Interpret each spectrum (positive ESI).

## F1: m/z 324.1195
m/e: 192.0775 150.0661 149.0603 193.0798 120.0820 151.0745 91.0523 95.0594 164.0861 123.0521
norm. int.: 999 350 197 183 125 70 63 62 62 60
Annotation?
C14H18N3O6+; most likely C14H17N3O6 as [M+H]+. No structure assigned. It comes off at 42 s.
Assigned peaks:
  m/z 95.0594 C5H7N2+
  m/z 149.0603 C9H9O2+
  m/z 150.0661 C7H8N3O+
  m/z 151.0745 C9H11O2+
  m/z 192.0775 C9H10N3O2+

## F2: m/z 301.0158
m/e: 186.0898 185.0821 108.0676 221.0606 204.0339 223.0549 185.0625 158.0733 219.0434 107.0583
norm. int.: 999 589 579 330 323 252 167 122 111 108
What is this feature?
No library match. Ranked ion formulas (unconfirmed): C10H10ClN4O3S+, score 0.08. It comes off at 58 s.

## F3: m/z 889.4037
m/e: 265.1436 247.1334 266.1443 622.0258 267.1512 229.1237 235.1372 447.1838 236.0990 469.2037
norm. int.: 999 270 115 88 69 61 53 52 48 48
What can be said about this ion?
Tentatively dihydrophaseic acid 4-O-glucoside, CC(C=CC1(O)C2(C)COC1(C)CC(OC1OC(CO)C(O)C(O)C1O)C2)=CC(=O)O or a related isomer (C21H32O10, [2M+H]+). Another ion of the same compound would help confirm this. It comes off at 153 s.
Assigned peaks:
  m/z 229.1237 C15H17O2+
  m/z 247.1334 C15H19O3+
  m/z 265.1436 C15H21O4+
  m/z 447.1838 C20H31O11+
  m/z 469.2037 C30H29O5+

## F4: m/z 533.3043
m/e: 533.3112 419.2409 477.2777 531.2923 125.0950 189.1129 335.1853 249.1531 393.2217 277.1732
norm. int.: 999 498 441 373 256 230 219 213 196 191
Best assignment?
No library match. Ranked ion formulas (unconfirmed): C29H45N2O5S+, score 0.23. It comes off at 278 s.

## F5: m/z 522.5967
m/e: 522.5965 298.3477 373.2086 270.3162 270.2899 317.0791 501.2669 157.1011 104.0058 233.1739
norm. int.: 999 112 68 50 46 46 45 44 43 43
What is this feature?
Ion formula C36H76N+; adduct and structure open. It comes off at 408 s.

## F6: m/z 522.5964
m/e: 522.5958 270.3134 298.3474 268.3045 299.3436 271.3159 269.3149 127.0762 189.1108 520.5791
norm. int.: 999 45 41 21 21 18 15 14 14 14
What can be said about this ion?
Ion formula C36H76N+; adduct and structure open. It comes off at 441 s.

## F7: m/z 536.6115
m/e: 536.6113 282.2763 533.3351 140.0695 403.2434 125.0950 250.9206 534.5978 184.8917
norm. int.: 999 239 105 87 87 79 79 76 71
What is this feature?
Tentative composition C37H78N+. A better scan would help confirm this. It comes off at 479 s.

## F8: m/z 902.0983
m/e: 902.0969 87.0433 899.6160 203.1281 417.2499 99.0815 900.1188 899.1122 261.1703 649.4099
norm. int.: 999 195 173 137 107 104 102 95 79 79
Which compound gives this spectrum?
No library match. Formula: undetermined. Small ions: 99.0815 C6H11O+, 87.0433 C4H7O2+. It comes off at 551 s.

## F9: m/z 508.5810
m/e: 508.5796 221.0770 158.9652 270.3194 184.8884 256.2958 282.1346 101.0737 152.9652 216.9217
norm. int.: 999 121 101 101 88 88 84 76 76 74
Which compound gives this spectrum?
Tentative composition C35H74N+. It comes off at 554 s.

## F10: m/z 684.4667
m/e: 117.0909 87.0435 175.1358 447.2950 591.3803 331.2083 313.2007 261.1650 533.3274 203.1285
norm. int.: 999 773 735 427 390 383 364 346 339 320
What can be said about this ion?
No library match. Ranked ion formulas (unconfirmed): C41H66NO5S+, score 0.12. Small ions: 87.0435 C4H7O2+. It comes off at 584 s.

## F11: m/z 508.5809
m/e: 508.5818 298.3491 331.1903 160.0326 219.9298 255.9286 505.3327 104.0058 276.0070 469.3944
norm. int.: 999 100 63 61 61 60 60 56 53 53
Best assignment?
Tentative composition C35H74N+. It comes off at 588 s.

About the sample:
Organism or sample type: Homo sapiens
Acquired on: maXis
Preparation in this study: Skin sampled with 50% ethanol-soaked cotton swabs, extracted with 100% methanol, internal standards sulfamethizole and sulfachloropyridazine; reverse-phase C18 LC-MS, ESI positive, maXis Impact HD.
Extract: methanol 100%
Treatment: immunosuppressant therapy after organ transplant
Side: Right
Method: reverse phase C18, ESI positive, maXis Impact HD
Material: face skin swab
Clinical group: transplant recipients, chronic illness
Time: clinic visit
Dataset: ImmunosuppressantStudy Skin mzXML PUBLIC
